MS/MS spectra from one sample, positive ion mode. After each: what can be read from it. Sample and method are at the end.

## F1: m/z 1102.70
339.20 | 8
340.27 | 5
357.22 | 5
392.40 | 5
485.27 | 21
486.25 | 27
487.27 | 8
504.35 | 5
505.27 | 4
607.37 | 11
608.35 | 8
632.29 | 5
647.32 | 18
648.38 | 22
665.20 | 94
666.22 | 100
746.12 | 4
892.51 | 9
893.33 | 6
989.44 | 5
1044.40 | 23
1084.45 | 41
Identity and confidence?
[M+H]+ of C60H92N8O11; a weak lead is Aureobasidin A, CCC(C)C1NC(=O)C2CCCN2C(=O)C(Cc2ccccc2)N(C)C(=O)C(Cc2ccccc2)NC(=O)C(C(C)C)N(C)C(=O)C(C(C)CC)OC(=O)C(C(C)(C)O)N(C)C(=O)C(CC(C)C)NC(=O)C(C(C)C)N(C)C1=O or something close to it. What was isolated is the M+1 isotope of that ion. Confidence 0.52. RT 28.2 min. Energy setting: 35.

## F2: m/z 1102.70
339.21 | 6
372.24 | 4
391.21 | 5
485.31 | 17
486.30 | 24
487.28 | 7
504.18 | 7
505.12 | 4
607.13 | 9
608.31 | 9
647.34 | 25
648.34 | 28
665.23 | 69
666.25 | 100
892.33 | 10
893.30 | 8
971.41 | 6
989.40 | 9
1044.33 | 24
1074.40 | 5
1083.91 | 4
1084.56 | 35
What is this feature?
[M+H]+ of C60H92N8O11; a weak lead is Aureobasidin A, CCC(C)C1NC(=O)C2CCCN2C(=O)C(Cc2ccccc2)N(C)C(=O)C(Cc2ccccc2)NC(=O)C(C(C)C)N(C)C(=O)C(C(C)CC)OC(=O)C(C(C)(C)O)N(C)C(=O)C(CC(C)C)NC(=O)C(C(C)C)N(C)C1=O or something close to it. Likely class: Peptidomimetics. What was isolated is the M+1 isotope of that ion. Confidence 0.52. RT 27.1 min. Energy setting: 35.

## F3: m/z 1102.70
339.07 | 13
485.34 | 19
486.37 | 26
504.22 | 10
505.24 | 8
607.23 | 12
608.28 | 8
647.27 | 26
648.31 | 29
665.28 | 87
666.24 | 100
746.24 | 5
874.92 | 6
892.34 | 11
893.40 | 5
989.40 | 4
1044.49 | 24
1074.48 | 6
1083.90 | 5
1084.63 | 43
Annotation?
[M+H]+ of C60H92N8O11; a weak lead is Aureobasidin A, CCC(C)C1NC(=O)C2CCCN2C(=O)C(Cc2ccccc2)N(C)C(=O)C(Cc2ccccc2)NC(=O)C(C(C)C)N(C)C(=O)C(C(C)CC)OC(=O)C(C(C)(C)O)N(C)C(=O)C(CC(C)C)NC(=O)C(C(C)C)N(C)C1=O or something close to it. Likely class: Peptidomimetics. What was isolated is the M+1 isotope of that ion. Confidence 0.52. RT 27.0 min. Energy setting: 35.

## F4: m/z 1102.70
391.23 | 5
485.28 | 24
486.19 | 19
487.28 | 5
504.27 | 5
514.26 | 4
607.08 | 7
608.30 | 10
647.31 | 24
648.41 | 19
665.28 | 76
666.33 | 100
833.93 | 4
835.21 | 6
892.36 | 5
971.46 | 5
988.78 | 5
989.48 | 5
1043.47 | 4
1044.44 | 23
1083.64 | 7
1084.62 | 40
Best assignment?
[M+H]+ of C60H92N8O11; a weak lead is Aureobasidin A, CCC(C)C1NC(=O)C2CCCN2C(=O)C(Cc2ccccc2)N(C)C(=O)C(Cc2ccccc2)NC(=O)C(C(C)C)N(C)C(=O)C(C(C)CC)OC(=O)C(C(C)(C)O)N(C)C(=O)C(CC(C)C)NC(=O)C(C(C)C)N(C)C1=O or something close to it. What was isolated is the M+1 isotope of that ion. Confidence 0.52. RT 28.2 min. Energy setting: 35.

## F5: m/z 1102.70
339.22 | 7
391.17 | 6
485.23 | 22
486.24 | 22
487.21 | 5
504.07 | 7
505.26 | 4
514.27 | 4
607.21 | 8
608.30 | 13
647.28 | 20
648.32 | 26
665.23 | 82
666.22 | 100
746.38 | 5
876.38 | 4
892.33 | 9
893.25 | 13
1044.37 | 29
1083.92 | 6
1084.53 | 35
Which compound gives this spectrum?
Tentative composition C56H100N3O18+. The call may need more than this one scan. Confidence 0.60. RT 29.6 min. Energy setting: 35.

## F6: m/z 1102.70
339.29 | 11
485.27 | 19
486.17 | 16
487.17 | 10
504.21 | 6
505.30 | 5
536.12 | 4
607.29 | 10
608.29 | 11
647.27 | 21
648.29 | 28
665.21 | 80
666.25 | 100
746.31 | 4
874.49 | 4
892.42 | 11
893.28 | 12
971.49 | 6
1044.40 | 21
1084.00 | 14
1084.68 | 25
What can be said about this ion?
[M+H]+ of C60H92N8O11; a weak lead is Aureobasidin A, CCC(C)C1NC(=O)C2CCCN2C(=O)C(Cc2ccccc2)N(C)C(=O)C(Cc2ccccc2)NC(=O)C(C(C)C)N(C)C(=O)C(C(C)CC)OC(=O)C(C(C)(C)O)N(C)C(=O)C(CC(C)C)NC(=O)C(C(C)C)N(C)C1=O or something close to it. What was isolated is the M+1 isotope of that ion. Confidence 0.52. RT 28.4 min. Energy setting: 35.

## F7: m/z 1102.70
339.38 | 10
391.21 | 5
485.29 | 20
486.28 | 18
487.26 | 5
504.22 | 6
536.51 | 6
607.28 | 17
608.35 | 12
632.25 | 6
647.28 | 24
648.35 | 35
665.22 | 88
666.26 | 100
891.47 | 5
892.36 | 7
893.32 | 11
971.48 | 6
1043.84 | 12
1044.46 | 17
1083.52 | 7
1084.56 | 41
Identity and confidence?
[M+H]+ of C60H92N8O11; a weak lead is Aureobasidin A, CCC(C)C1NC(=O)C2CCCN2C(=O)C(Cc2ccccc2)N(C)C(=O)C(Cc2ccccc2)NC(=O)C(C(C)C)N(C)C(=O)C(C(C)CC)OC(=O)C(C(C)(C)O)N(C)C(=O)C(CC(C)C)NC(=O)C(C(C)C)N(C)C1=O or something close to it. What was isolated is the M+1 isotope of that ion. Confidence 0.52. RT 28.3 min. Energy setting: 35.

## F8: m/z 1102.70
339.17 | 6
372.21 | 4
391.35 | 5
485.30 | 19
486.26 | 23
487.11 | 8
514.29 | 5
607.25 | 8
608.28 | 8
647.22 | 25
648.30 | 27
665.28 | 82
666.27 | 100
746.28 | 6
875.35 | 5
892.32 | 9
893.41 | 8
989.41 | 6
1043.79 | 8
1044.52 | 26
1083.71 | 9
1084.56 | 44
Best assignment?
[M+H]+ of C60H92N8O11; a weak lead is Aureobasidin A, CCC(C)C1NC(=O)C2CCCN2C(=O)C(Cc2ccccc2)N(C)C(=O)C(Cc2ccccc2)NC(=O)C(C(C)C)N(C)C(=O)C(C(C)CC)OC(=O)C(C(C)(C)O)N(C)C(=O)C(CC(C)C)NC(=O)C(C(C)C)N(C)C1=O or something close to it. What was isolated is the M+1 isotope of that ion. Confidence 0.52. RT 28.4 min. Energy setting: 35.

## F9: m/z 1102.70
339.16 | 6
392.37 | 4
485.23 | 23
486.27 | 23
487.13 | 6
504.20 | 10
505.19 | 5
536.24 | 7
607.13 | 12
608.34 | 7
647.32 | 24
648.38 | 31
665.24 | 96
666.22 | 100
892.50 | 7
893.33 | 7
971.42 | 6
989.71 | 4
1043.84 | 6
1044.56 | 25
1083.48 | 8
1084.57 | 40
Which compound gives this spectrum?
[M+H]+ of C60H92N8O11; a weak lead is Aureobasidin A, CCC(C)C1NC(=O)C2CCCN2C(=O)C(Cc2ccccc2)N(C)C(=O)C(Cc2ccccc2)NC(=O)C(C(C)C)N(C)C(=O)C(C(C)CC)OC(=O)C(C(C)(C)O)N(C)C(=O)C(CC(C)C)NC(=O)C(C(C)C)N(C)C1=O or something close to it. What was isolated is the M+1 isotope of that ion. Confidence 0.52. RT 28.3 min. Energy setting: 35.

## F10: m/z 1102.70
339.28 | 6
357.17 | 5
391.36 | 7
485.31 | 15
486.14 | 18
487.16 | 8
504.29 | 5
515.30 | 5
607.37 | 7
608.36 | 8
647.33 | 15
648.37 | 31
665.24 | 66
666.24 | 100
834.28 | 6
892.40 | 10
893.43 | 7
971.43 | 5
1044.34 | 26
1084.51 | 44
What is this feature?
[M+H]+ of C60H92N8O11; a weak lead is Aureobasidin A, CCC(C)C1NC(=O)C2CCCN2C(=O)C(Cc2ccccc2)N(C)C(=O)C(Cc2ccccc2)NC(=O)C(C(C)C)N(C)C(=O)C(C(C)CC)OC(=O)C(C(C)(C)O)N(C)C(=O)C(CC(C)C)NC(=O)C(C(C)C)N(C)C1=O or something close to it. What was isolated is the M+1 isotope of that ion. Confidence 0.52. RT 28.5 min. Energy setting: 35.

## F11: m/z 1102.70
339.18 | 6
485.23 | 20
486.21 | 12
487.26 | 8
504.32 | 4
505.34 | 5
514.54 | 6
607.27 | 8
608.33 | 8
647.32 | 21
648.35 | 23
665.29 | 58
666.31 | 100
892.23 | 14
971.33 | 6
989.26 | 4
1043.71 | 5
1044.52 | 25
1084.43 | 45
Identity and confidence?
[M+H]+ of C60H92N8O11; a weak lead is Aureobasidin A, CCC(C)C1NC(=O)C2CCCN2C(=O)C(Cc2ccccc2)N(C)C(=O)C(Cc2ccccc2)NC(=O)C(C(C)C)N(C)C(=O)C(C(C)CC)OC(=O)C(C(C)(C)O)N(C)C(=O)C(CC(C)C)NC(=O)C(C(C)C)N(C)C1=O or something close to it. What was isolated is the M+1 isotope of that ion. Confidence 0.52. RT 27.1 min. Energy setting: 35.

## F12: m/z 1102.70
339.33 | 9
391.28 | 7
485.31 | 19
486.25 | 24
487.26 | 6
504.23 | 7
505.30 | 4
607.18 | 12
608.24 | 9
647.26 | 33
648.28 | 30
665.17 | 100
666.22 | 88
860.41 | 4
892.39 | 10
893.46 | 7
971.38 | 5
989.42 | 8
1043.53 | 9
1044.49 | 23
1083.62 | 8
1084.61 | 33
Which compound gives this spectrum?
Tentative composition C60H93N8O11+. What was isolated is the M+1 isotope of that ion. Confidence 0.80. RT 28.3 min. Energy setting: 35.

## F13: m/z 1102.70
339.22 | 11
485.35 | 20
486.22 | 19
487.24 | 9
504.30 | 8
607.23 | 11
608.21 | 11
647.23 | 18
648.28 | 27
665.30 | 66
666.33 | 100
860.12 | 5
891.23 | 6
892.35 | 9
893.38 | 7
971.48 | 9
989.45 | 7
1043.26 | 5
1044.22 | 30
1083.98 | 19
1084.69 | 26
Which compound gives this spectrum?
[M+H]+ of C60H92N8O11; a weak lead is Aureobasidin A, CCC(C)C1NC(=O)C2CCCN2C(=O)C(Cc2ccccc2)N(C)C(=O)C(Cc2ccccc2)NC(=O)C(C(C)C)N(C)C(=O)C(C(C)CC)OC(=O)C(C(C)(C)O)N(C)C(=O)C(CC(C)C)NC(=O)C(C(C)C)N(C)C1=O or something close to it. What was isolated is the M+1 isotope of that ion. Confidence 0.52. RT 28.4 min. Energy setting: 35.

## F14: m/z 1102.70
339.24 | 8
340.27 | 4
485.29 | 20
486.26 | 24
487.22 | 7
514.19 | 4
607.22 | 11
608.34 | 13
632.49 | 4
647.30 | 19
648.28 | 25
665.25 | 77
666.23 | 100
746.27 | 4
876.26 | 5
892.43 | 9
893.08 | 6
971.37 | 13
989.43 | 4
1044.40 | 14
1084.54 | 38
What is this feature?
[M+H]+ of C60H92N8O11; a weak lead is Aureobasidin A, CCC(C)C1NC(=O)C2CCCN2C(=O)C(Cc2ccccc2)N(C)C(=O)C(Cc2ccccc2)NC(=O)C(C(C)C)N(C)C(=O)C(C(C)CC)OC(=O)C(C(C)(C)O)N(C)C(=O)C(CC(C)C)NC(=O)C(C(C)C)N(C)C1=O or something close to it. What was isolated is the M+1 isotope of that ion. Confidence 0.52. RT 28.1 min. Energy setting: 35.

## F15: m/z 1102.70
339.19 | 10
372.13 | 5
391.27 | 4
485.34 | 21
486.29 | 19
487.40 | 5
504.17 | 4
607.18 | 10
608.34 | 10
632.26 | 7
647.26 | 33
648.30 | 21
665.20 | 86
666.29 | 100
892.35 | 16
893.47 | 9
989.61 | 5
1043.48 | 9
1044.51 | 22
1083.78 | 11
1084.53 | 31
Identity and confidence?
[M+H]+ of C60H92N8O11; a weak lead is Aureobasidin A, CCC(C)C1NC(=O)C2CCCN2C(=O)C(Cc2ccccc2)N(C)C(=O)C(Cc2ccccc2)NC(=O)C(C(C)C)N(C)C(=O)C(C(C)CC)OC(=O)C(C(C)(C)O)N(C)C(=O)C(CC(C)C)NC(=O)C(C(C)C)N(C)C1=O or something close to it. What was isolated is the M+1 isotope of that ion. Confidence 0.52. RT 30.2 min. Energy setting: 35.

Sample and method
Study organism: Spinacia oleracea
MS platform: LTQ-FT (Thermo Fisher Scientific)
This injection: cultivar: Wasesaradaakari; organism: Spinacia oleracea; tissue: leaf
